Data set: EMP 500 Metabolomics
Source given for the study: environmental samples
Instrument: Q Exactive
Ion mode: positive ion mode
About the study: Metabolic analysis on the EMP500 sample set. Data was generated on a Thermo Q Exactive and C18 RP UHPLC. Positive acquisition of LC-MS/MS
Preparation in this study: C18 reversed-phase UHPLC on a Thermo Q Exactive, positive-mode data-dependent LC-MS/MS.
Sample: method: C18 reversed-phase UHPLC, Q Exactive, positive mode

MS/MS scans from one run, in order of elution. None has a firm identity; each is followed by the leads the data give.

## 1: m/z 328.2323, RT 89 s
(70.0653;134),
(73.0286;151) C3H5O2+,
(84.0808;49),
(86.0965;74),
(87.0439;35),
(89.0597;999) C4H9O2+,
(90.0630;41),
(110.0713;43),
(116.0706;40),
(130.0861;49),
(133.0858;643) C6H13O3+,
(156.0767;35),
(177.1122;176) C8H17O4+,
(195.1239;31),
(209.0269;46),
(239.1483;35),
(283.1747;561) C12H27O7+ (loss of C2H7N),
(284.1784;33)
Identity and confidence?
[M+NH4]+ of C14H30O7; best candidate, uncertain: CCOCCOCCOCCOCCOCCOCCO. Class: Organooxygen compounds.
Possible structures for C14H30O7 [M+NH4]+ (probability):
  CCOCCOCCOCCOCCOCCOCCO, p=0.60
  other, p=0.40

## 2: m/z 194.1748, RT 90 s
(56.9652;33),
(58.0655;180),
(84.0808;36),
(87.0441;55) C4H7O2+,
(89.0597;999) C4H9O2+,
(105.0697;36),
(107.0490;53),
(107.0703;58) C4H11O3+ (loss of C5H13N),
(107.0853;41),
(133.0858;195),
(135.0440;565),
(135.0804;59),
(145.0284;137),
(149.0598;32),
(149.0961;36),
(163.0390;42),
(167.0701;55),
(177.0547;231)
Identity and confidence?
Tentative composition C9H24NO3+. This spectrum alone may not be enough to confirm it.

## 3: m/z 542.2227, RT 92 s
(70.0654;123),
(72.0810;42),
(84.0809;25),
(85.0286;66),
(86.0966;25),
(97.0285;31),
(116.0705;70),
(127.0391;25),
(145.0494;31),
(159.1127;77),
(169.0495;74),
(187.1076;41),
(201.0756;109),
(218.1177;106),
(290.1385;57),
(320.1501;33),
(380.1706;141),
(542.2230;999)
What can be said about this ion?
Neutral losses: C6H10O5 to 380.1706, C12H20O10 to 218.1177. By mass alone: 169.0495 C8H9O4+, 159.1127 C7H15N2O2+, 145.0494 C6H9O4+, 127.0391 C6H7O3+, 116.0705 C5H10NO2+, 97.0285 C5H5O2+, 86.0966 C5H12N+, 85.0286 C4H5O2+, 84.0809 C5H10N+, 72.0810 C4H10N+, 70.0654 C4H8N+. Formula: undetermined. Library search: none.

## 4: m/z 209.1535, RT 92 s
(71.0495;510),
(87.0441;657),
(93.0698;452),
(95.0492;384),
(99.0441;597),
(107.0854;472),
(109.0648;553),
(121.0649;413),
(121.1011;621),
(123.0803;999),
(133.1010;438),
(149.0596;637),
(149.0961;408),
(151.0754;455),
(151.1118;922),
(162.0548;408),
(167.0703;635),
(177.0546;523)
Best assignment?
By mass alone: 151.1118 C10H15O+, 149.0961 C10H13O+, 133.1010 C10H13+, 123.0803 C8H11O+, 121.1011 C9H13+, 121.0649 C8H9O+, 109.0648 C7H9O+, 107.0854 C8H11+, 99.0441 C5H7O2+, 95.0492 C6H7O+, 93.0698 C7H9+, 87.0441 C4H7O2+, 71.0495 C4H7O+. Formula: undetermined. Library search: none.

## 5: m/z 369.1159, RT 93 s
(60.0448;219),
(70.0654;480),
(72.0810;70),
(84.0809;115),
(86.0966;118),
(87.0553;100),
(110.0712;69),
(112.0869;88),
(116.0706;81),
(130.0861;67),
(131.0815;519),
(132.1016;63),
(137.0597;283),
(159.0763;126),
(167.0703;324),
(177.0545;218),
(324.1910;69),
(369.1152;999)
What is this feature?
By mass alone: 159.0763 C6H11N2O3+, 132.1016 C6H14NO2+, 131.0815 C5H11N2O2+, 130.0861 C6H12NO2+, 116.0706 C5H10NO2+, 112.0869 C5H10N3+, 110.0712 C5H8N3+, 87.0553 C3H7N2O+, 86.0966 C5H12N+, 84.0809 C5H10N+, 72.0810 C4H10N+, 70.0654 C4H8N+, 60.0448 C2H6NO+. Formula: undetermined. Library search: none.

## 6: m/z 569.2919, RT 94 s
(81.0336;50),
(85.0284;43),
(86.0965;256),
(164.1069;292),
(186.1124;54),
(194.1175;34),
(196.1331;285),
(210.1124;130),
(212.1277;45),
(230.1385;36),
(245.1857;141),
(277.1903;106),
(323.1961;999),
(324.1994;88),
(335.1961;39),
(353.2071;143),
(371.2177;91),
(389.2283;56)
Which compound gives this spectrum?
Neutral losses: C12H20O10 to 245.1857. By mass alone: 164.1069 C10H14NO+, 86.0965 C5H12N+, 81.0336 C5H5O+. Formula: undetermined. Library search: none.

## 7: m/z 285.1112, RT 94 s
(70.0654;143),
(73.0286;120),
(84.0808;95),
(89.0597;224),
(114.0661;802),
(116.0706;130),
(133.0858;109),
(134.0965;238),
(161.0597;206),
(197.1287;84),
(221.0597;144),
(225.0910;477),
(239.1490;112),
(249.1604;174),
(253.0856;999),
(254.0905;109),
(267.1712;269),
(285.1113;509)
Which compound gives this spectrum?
Neutral losses: CH4O to 253.0856, C2H4O2 to 225.0910. By mass alone: 134.0965 C9H12N+, 133.0858 C6H13O3+, 116.0706 C5H10NO2+, 114.0661 C4H8N3O+, 89.0597 C4H9O2+, 84.0808 C5H10N+, 73.0286 C3H5O2+, 70.0654 C4H8N+. Formula: undetermined. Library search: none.

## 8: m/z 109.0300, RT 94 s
(51.0235;17),
(53.0391;222) C4H5+ (loss of C2O2),
(56.9652;18),
(67.0546;99),
(72.9373;20),
(77.9988;76),
(79.0181;12),
(79.0544;41),
(81.0336;999) C5H5O+ (loss of CO),
(81.0700;80),
(82.0368;36),
(86.0064;104),
(87.0040;882),
(88.0041;26),
(90.9476;13),
(96.0092;91),
(97.0096;14),
(109.0283;331) C6H5O2+ precursor
Identity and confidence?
Ion C6H5O2+, likely [M+H]+ of C6H4O2; structure open.
Possible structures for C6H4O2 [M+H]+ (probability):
  1,4-benzoquinone, O=C1C=CC(=O)C=C1, p=0.30
  1,2-Benzoquinone, O=C1C=CC=CC1=O, p=0.07
  7-oxabicyclo[2.2.1]hepta-3,5-dien-2-one, O=C1C=C2C=CC1O2, p=0.04
  other, p=0.59

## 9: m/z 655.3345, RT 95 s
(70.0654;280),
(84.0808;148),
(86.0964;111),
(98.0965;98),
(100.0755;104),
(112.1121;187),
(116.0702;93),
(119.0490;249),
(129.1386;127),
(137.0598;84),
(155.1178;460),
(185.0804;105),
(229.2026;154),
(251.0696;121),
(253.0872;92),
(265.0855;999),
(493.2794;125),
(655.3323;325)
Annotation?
By mass alone: 155.1178 C8H15N2O+, 137.0598 C8H9O2+, 129.1386 C7H17N2+, 116.0702 C5H10NO2+, 112.1121 C7H14N+, 100.0755 C5H10NO+, 98.0965 C6H12N+, 86.0964 C5H12N+, 84.0808 C5H10N+, 70.0654 C4H8N+. Formula: undetermined. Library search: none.

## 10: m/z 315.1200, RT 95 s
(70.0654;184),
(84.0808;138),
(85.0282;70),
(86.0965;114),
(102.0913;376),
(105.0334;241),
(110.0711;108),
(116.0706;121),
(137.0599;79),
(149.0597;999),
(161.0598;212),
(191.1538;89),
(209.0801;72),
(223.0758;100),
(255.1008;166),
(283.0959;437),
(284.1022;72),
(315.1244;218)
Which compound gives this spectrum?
By mass alone: 137.0599 C8H9O2+, 116.0706 C5H10NO2+, 110.0711 C5H8N3+, 102.0913 C5H12NO+, 86.0965 C5H12N+, 85.0282 C4H5O2+, 84.0808 C5H10N+, 70.0654 C4H8N+. Formula: undetermined. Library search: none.

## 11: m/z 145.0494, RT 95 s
(55.0183;67) C3H3O+ (loss of C3H6O3),
(57.0339;64) C3H5O+ (loss of C3H4O3),
(69.0337;156) C4H5O+ (loss of C2H4O3),
(71.0494;296) C4H7O+ (loss of C2H2O3),
(81.0335;130) C5H5O+ (loss of CH2O2 + H2O),
(83.0129;38),
(84.9597;364),
(85.0284;262) C4H5O2+ (loss of C2H4O2),
(86.0964;99),
(95.0855;47),
(97.0284;140) C5H5O2+ (loss of CH4O2),
(99.0440;999) C5H7O2+ (loss of CH2O2),
(102.9702;76),
(120.9807;35),
(121.9661;60),
(122.0191;458),
(127.0388;336) C6H7O3+ (loss of H2O),
(145.0495;242) C6H9O4+ precursor
What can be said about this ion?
Tentative composition C6H9O4+.

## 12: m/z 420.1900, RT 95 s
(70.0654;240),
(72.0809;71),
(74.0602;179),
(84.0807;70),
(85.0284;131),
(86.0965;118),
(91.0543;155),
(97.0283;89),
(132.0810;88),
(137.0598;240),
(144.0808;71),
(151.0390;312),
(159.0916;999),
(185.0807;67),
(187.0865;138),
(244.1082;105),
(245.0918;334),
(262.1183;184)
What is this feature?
By mass alone: 159.0916 C10H11N2+, 144.0808 C10H10N+, 132.0810 C9H10N+, 97.0283 C5H5O2+, 91.0543 C7H7+, 86.0965 C5H12N+, 85.0284 C4H5O2+, 84.0807 C5H10N+, 74.0602 C3H8NO+, 72.0809 C4H10N+, 70.0654 C4H8N+. Formula: undetermined. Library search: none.

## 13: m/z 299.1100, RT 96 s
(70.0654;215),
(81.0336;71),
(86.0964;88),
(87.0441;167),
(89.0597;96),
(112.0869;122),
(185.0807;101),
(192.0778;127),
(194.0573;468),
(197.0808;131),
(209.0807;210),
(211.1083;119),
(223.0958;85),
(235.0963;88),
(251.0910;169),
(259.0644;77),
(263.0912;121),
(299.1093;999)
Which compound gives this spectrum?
By mass alone: 112.0869 C5H10N3+, 89.0597 C4H9O2+, 87.0441 C4H7O2+, 86.0964 C5H12N+, 81.0336 C5H5O+, 70.0654 C4H8N+. Ranked ion formulas (unconfirmed): C8H20N4O6P+ 0.22. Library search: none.

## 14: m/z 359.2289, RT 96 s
(70.0653;81) C4H8N+,
(72.0810;327) C4H10N+,
(83.0604;174) C4H7N2+,
(84.0444;139) C4H6NO+,
(86.0964;786) C5H12N+,
(87.0440;93) C4H7O2+,
(101.0708;76) C4H9N2O+,
(121.0282;55) C7H5O2+,
(132.1018;964) C6H14NO2+,
(138.0913;91) C8H12NO+,
(155.1177;117) C8H15N2O+,
(182.1287;999) C9H16N3O+,
(183.1127;876) C9H15N2O2+,
(200.1392;416) C9H18N3O2+,
(210.1236;315) C10H16N3O2+,
(211.1080;90) C10H15N2O3+,
(228.1342;160) C10H18N3O3+,
(341.2181;385) C16H29N4O4+ (loss of H2O)
Identity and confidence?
Tentatively Gln-Val-Leu, CC(C)CC(NC(=O)C(NC(=O)C(N)CCC(N)=O)C(C)C)C(=O)O or a related isomer (C16H30N4O5, [M+H]+).
Possible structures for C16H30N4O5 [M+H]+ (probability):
  Gln-Val-Leu, CC(C)CC(NC(=O)C(NC(=O)C(N)CCC(N)=O)C(C)C)C(=O)O, p=0.33
  Gln-Val-Ile, CCC(C)C(NC(=O)C(NC(=O)C(N)CCC(N)=O)C(C)C)C(=O)O, p=0.12
  other, p=0.55

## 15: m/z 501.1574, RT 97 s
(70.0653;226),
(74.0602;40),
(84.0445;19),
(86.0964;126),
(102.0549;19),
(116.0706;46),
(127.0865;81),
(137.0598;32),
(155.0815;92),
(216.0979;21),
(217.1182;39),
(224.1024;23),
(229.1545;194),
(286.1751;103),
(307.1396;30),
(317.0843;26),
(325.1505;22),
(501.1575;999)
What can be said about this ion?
By mass alone: 155.0815 C7H11N2O2+, 127.0865 C6H11N2O+, 116.0706 C5H10NO2+, 102.0549 C4H8NO2+, 86.0964 C5H12N+, 84.0445 C4H6NO+, 74.0602 C3H8NO+, 70.0653 C4H8N+. Formula: undetermined. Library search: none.

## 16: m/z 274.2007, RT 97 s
(70.0654;713) C4H8N+,
(72.0811;221) C4H10N+,
(84.0810;210) C5H10N+,
(86.0965;260) C5H12N+,
(95.0491;598) C6H7O+,
(99.0440;325) C5H7O2+,
(109.0647;242) C7H9O+,
(112.0869;228),
(115.0865;337),
(116.0704;459) C5H10NO2+,
(149.0593;228) C9H9O2+,
(153.0910;689),
(158.0926;999),
(175.1195;606),
(211.1325;435) C12H19O3+ (loss of C2H9NO),
(214.1439;379) C11H20NO3+ (loss of C3H8O),
(256.1667;452),
(274.1966;789)
Identity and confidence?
Tentative composition C14H28NO4+. This scan alone may not settle the call.

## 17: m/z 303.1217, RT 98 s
(69.0702;21),
(70.0654;26),
(122.0359;17),
(128.0454;24),
(137.0597;999) C8H9O2+,
(138.0630;35),
(139.0249;36),
(144.1018;20),
(172.0240;19),
(181.1083;41),
(196.1079;61),
(207.0875;102),
(208.0908;19),
(227.1139;51),
(242.1134;82),
(243.1198;17),
(253.0927;240),
(254.0959;56)
Which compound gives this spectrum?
Tentative composition C17H19O5+.

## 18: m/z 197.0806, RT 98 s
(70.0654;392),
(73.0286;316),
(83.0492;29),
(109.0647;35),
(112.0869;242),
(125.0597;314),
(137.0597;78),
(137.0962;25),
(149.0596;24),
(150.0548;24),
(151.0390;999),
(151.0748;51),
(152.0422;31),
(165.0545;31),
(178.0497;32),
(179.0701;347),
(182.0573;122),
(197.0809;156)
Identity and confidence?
Neutral losses: H2O to 179.0701, C2H6O to 151.0390. By mass alone: 125.0597 C7H9O2+, 73.0286 C3H5O2+. Formula: undetermined. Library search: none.

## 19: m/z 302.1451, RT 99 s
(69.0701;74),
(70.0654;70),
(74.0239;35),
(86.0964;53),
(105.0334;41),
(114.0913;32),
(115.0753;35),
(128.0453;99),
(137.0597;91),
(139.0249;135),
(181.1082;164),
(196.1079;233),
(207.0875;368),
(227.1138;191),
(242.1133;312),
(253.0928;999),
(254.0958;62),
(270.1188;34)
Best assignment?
Neutral losses: C2H5NO2 to 227.1138. By mass alone: 86.0964 C5H12N+, 70.0654 C4H8N+, 69.0701 C5H9+. Formula: undetermined. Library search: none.

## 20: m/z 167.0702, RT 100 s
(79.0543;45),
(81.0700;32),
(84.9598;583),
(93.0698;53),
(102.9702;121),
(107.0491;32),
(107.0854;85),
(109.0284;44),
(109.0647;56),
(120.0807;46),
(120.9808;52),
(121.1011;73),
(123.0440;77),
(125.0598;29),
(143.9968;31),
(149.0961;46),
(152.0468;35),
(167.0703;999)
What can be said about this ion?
Composition C9H11O3+; not identified further.

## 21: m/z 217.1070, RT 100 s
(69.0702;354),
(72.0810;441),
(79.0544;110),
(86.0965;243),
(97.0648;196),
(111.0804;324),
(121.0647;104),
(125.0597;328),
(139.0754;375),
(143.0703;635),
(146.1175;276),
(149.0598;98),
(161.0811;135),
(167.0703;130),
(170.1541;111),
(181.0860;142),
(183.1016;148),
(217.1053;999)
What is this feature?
Neutral losses: 2 H2O to 181.0860. By mass alone: 161.0811 C7H13O4+, 143.0703 C7H11O3+, 125.0597 C7H9O2+, 111.0804 C7H11O+, 97.0648 C6H9O+, 86.0965 C5H12N+, 79.0544 C6H7+, 72.0810 C4H10N+, 69.0702 C5H9+. Formula: undetermined. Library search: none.

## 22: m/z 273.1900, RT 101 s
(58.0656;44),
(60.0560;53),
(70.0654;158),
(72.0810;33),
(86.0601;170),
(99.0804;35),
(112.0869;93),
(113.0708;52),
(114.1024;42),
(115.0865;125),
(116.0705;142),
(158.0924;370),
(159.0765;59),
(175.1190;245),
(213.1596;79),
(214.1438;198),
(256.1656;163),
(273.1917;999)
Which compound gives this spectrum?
By mass alone: 114.1024 C5H12N3+, 113.0708 C5H9N2O+, 99.0804 C6H11O+, 72.0810 C4H10N+, 70.0654 C4H8N+, 58.0656 C3H8N+. Formula: undetermined. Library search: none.

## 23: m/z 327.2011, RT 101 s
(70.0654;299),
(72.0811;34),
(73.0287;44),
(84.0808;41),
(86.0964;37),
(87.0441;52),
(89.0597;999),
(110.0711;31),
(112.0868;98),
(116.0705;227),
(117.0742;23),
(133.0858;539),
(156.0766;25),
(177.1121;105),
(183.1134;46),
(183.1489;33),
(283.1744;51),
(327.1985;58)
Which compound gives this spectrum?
By mass alone: 133.0858 C6H13O3+, 116.0705 C5H10NO2+, 112.0868 C5H10N3+, 89.0597 C4H9O2+, 87.0441 C4H7O2+, 70.0654 C4H8N+. Formula: undetermined. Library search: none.

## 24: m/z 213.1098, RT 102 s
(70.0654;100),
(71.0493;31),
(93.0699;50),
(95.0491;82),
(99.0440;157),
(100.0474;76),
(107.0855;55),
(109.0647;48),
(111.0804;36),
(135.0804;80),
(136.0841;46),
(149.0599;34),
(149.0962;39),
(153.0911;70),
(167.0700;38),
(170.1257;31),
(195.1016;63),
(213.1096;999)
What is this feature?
By mass alone: 71.0493 C4H7O+, 70.0654 C4H8N+. Formula: undetermined. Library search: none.

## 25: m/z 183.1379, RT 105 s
(71.0494;438) C4H7O+,
(73.0649;280) C4H9O+,
(81.0700;346) C6H9+,
(93.0698;415) C7H9+ (loss of C4H10O2),
(95.0491;306) C6H7O+ (loss of C5H12O),
(95.0855;405) C7H11+ (loss of C4H8O2),
(97.0647;939) C6H9O+ (loss of C5H10O),
(99.0440;844) C5H7O2+ (loss of C6H12),
(99.0804;729) C6H11O+ (loss of C5H8O),
(113.9636;999),
(119.0855;228) C9H11+ (loss of C2H8O2),
(123.0440;361),
(123.0803;483) C8H11O+ (loss of C3H8O),
(125.0596;398) C7H9O2+ (loss of C4H10),
(131.9742;414),
(137.0960;395) C9H13O+ (loss of C2H6O),
(165.0910;387),
(183.1363;222) C11H19O2+ precursor
What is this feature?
Ion C11H19O2+, likely [M+H]+ of C11H18O2; structure open.
